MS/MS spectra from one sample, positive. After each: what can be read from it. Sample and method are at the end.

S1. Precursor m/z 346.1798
70.065 21 C4H8N+
72.081 28 C4H10N+
104.053 11 C4H10NS+
116.071 100 C5H10NO2+
117.074 6
155.118 69 C8H15N2O+ (loss of C7H13NO3S)
203.121 54 C9H19N2OS+ (loss of C6H9NO3)
204.125 7
231.116 17 C10H19N2O2S+ (loss of C5H9NO2)
247.111 10 C10H19N2O3S+ (loss of C5H9NO)
Interpretation: Tentatively Val-Met-Pro, CSCCC(NC(=O)C(N)C(C)C)C(=O)N1CCCC1C(=O)O or a related isomer (C15H27N3O4S, [M+H]+). Class: Carboxylic acids and derivatives. Eluted at 1.1 min.
Structure candidates for C15H27N3O4S [M+H]+, most likely first: 63% Val-Met-Pro, CSCCC(NC(=O)C(N)C(C)C)C(=O)N1CCCC1C(=O)O | 37% something else

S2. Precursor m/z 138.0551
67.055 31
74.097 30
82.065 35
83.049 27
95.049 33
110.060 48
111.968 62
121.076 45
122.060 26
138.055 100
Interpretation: The ion is C7H8NO2+. Possibly formed in the source. Eluted at 1.6 min.

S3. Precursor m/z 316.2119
70.065 15 C4H8N+
81.070 7 C6H9+
86.097 21 C5H12N+
102.091 100 C5H12NO+
103.095 6
123.117 21 C9H15+ (loss of C7H15NO5)
173.129 6
201.123 9
205.118 10
316.212 47 C16H30NO5+ precursor
Interpretation: Likely formula C16H29NO5 ([M+H]+, ion C16H30NO5+). A better scan would help confirm this. Eluted at 1.2 min.

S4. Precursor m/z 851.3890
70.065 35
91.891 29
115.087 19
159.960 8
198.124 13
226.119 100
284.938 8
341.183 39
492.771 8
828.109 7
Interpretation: Small ions: 115.087 C5H11N2O+, 70.065 C4H8N+. Possible markers: 70.065 (proline immonium). Eluted at 1.7 min.

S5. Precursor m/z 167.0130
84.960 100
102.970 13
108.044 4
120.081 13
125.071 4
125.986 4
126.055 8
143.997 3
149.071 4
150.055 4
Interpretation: Probably not a sample metabolite as such: calcium adduct ion, CaC5H7N2O2+. Eluted at 1.0 min.

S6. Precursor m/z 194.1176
58.066 13 C3H8N+ (loss of C8H8O2)
89.060 11
98.060 6 C5H8NO+ (loss of C6H8O)
133.086 7
134.060 7 C8H8NO+ (loss of C3H8O)
135.044 44 C8H7O2+ (loss of C3H9N)
138.066 20
149.060 6 C9H9O2+ (loss of C2H7N)
176.070 11
194.118 100 C11H16NO2+ precursor
Interpretation: Likely formula C11H15NO2 ([M+H]+, ion C11H16NO2+). Eluted at 1.6 min.

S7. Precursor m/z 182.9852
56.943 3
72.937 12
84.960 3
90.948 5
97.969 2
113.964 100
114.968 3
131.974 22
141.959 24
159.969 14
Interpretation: Reads as inorganic or metal-containing ion. Eluted at 1.1 min.

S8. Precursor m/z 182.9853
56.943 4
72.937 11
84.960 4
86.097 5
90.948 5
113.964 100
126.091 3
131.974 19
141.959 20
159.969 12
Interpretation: Reads as inorganic or metal-containing ion. Eluted at 0.7 min.

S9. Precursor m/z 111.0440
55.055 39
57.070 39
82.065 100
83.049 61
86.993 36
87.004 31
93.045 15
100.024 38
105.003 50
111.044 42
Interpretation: Likely formula C6H6O2 ([M+H]+, ion C6H7O2+). Eluted at 1.5 min.

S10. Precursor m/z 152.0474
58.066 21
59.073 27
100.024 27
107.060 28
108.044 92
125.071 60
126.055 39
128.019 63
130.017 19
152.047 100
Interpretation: Small ions: 108.044 C6H6NO+, 58.066 C3H8N+. Eluted at 1.2 min.

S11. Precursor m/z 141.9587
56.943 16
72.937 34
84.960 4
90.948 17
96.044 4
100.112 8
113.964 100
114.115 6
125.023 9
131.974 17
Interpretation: Reads as inorganic or metal-containing ion. Eluted at 1.5 min.

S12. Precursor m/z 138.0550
67.055 34 C5H7+ (loss of C2HNO2)
70.942 23
82.065 61 C5H8N+ (loss of C2O2)
83.049 40 C5H7O+ (loss of C2HNO)
95.049 28 C6H7O+ (loss of HNCO)
110.060 58 C6H8NO+ (loss of CO)
111.968 87
121.076 49
122.060 27
138.055 100 C7H8NO2+ precursor
Interpretation: The ion is C7H8NO2+. Eluted at 0.7 min.

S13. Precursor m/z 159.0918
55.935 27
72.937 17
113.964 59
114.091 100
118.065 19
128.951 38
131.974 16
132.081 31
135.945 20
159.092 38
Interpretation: Ion formula probably C10H11N2+. Some main peaks are unassigned, so the spectrum may be mixed. Eluted at 0.9 min.

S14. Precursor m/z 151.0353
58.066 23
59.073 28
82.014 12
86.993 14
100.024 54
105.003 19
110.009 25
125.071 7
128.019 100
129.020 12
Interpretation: Probably not a sample metabolite as such: magnesium adduct ion, MgC5H7N2O2+. A better scan would help confirm this. Eluted at 1.8 min.

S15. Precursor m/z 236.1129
55.935 6
57.034 14 C3H5O+ (loss of C6H13NO5)
72.081 14
90.977 22
91.892 7
111.044 8 C6H7O2+ (loss of C3H11NO4)
159.065 100 C7H11O4+ (loss of C2H7NO2)
160.069 6
176.070 7
191.081 7
Interpretation: [M+NH4]+ of C9H14O6, probably triacetin, CC(=O)OCC(COC(C)=O)OC(C)=O. Eluted at 1.7 min.
Structure candidates for C9H14O6 [M+NH4]+, most likely first: 84% triacetin, CC(=O)OCC(COC(C)=O)OC(C)=O | 16% something else

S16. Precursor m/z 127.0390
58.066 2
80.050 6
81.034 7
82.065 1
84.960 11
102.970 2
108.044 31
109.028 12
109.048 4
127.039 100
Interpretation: The ion is C6H7O3+. Eluted at 1.2 min.

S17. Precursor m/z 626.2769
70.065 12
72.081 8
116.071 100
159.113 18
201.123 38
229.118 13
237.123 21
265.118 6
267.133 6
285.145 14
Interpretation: Small ions: 159.113 C7H15N2O2+, 116.071 C5H10NO2+, 72.081 C4H10N+, 70.065 C4H8N+. Formula candidates: C25H44N3O15+ (score 0.27, explains 90%). Eluted at 1.1 min.

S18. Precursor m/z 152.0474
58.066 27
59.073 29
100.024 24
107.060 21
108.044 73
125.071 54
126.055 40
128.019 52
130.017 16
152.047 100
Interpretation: Ion formula probably C6H11KNO+. This ion alone may not settle the call. Some main peaks are unassigned, so the spectrum may be mixed. Eluted at 0.6 min.

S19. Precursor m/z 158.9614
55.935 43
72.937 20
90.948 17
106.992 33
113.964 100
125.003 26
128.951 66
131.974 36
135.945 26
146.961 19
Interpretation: Reads as inorganic or metal-containing ion. Eluted at 2.0 min.

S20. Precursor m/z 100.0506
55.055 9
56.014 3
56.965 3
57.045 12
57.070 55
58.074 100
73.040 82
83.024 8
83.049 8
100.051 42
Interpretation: Likely formula C3H5N3O ([M+H]+, ion C3H6N3O+). Eluted at 1.4 min.

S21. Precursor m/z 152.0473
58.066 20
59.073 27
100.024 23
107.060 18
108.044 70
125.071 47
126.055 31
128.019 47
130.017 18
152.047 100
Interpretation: Ion formula probably C6H11KNO+. This ion alone may not settle the call. Some main peaks are unassigned, so the spectrum may be mixed. Eluted at 1.6 min.

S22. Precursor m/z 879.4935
70.065 100 C4H8N+
84.045 19 C4H6NO+
86.097 9 C5H12N+
101.071 28 C4H9N2O+
115.087 26 C5H11N2O+
169.134 10 C9H17N2O+
183.149 13 C10H19N2O+
198.124 11 C9H16N3O2+
226.119 53 C10H16N3O3+
345.177 10
Interpretation: Ion formula probably C40H67N10O12+. This ion alone may not settle the call. Eluted at 1.3 min.

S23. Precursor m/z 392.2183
70.065 17 C4H8N+
86.097 88 C5H12N+
116.071 96 C5H10NO2+
136.076 100 C8H10NO+
137.079 11
149.023 62 C8H5O3+
150.027 10
249.160 52 C14H21N2O2+ (loss of C6H9NO3)
250.164 9
277.155 12 C15H21N2O3+ (loss of C5H9NO2)
Interpretation: Tentatively Leu-Tyr-Pro, CC(C)CC(N)C(=O)NC(Cc1ccc(O)cc1)C(=O)N1CCCC1C(=O)O or a related isomer (C20H29N3O5, [M+H]+). Class: Carboxylic acids and derivatives. Eluted at 1.3 min.

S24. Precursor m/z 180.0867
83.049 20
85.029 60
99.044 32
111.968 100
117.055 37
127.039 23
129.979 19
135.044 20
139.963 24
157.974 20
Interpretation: Ion formula probably C6H14NO5+. Eluted at 1.4 min.

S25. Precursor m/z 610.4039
70.065 100 C4H8N+
84.081 15 C5H10N+
112.087 53 C5H10N3+
115.087 11 C5H11N2O+
129.102 51 C6H13N2O+
140.082 13 C6H10N3O+
157.108 27 C6H13N4O+
226.155 22 C11H20N3O2+
237.135 21 C11H17N4O2+
610.404 11 C28H52N9O6+ precursor
Interpretation: Ion formula probably C28H52N9O6+. Eluted at 1.0 min.

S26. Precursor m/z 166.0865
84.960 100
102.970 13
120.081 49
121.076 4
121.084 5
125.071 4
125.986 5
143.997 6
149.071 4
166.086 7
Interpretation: The ion is C9H12NO2+. Some main peaks are unassigned, so the spectrum may be mixed. Eluted at 0.8 min.

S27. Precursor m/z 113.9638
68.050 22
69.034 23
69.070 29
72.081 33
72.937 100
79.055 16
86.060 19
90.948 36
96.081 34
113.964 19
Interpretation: Probably not a sample metabolite as such: iron adduct ion, FeC2H4NO+. A better scan would help confirm this. Eluted at 1.6 min.

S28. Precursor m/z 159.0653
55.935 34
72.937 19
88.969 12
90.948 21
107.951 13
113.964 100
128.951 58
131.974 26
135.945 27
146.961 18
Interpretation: Ion formula probably C7H11O4+. Possibly formed in the source. Some main peaks are unassigned, so the spectrum may be mixed. Eluted at 1.6 min.

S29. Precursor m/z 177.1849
57.070 100 C4H9+ (loss of C6H16O2)
58.074 5
111.044 6
119.049 5
128.951 10
131.974 3
135.945 4
149.012 4
149.023 9
150.091 4
Interpretation: Ion formula probably C10H25O2+. Eluted at 1.4 min.
Structure candidates for C5H12O [2M+H]+, most likely first: 30% Methyl tert-butyl ether, COC(C)(C)C | 70% something else

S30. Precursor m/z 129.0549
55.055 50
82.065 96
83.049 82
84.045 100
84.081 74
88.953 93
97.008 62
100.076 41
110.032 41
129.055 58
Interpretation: Losses from the precursor: CH2O2 to 83.049, C2H2O3 to 55.055. Small ions: 84.045 C4H6NO+, 83.049 C5H7O+, 55.055 C4H7+. Possible markers: 84.045 (glutamate or glutamine fragment). Eluted at 1.4 min.

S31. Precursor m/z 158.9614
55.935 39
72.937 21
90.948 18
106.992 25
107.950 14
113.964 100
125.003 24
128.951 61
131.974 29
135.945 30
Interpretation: Reads as inorganic or metal-containing ion. Eluted at 1.6 min.

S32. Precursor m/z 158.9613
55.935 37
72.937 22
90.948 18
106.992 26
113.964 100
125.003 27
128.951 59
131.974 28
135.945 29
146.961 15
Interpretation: Reads as inorganic or metal-containing ion. Eluted at 1.0 min.

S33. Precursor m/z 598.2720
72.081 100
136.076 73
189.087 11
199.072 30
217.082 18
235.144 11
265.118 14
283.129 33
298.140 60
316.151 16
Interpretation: Small ions: 136.076 C8H10NO+, 72.081 C4H10N+. Possible markers: 136.076 (tyrosine immonium). Eluted at 1.1 min.

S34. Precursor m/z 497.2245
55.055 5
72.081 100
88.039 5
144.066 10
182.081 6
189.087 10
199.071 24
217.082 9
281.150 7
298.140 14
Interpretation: Small ions: 144.066 C6H10NO3+, 88.039 C3H6NO2+, 72.081 C4H10N+, 55.055 C4H7+. Formula candidates: C22H33N4O9+ (score 0.21, explains 94%). Eluted at 1.2 min.

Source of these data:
Organism: Homo sapiens
MS platform: Q Exactive
Material: human milk
Repository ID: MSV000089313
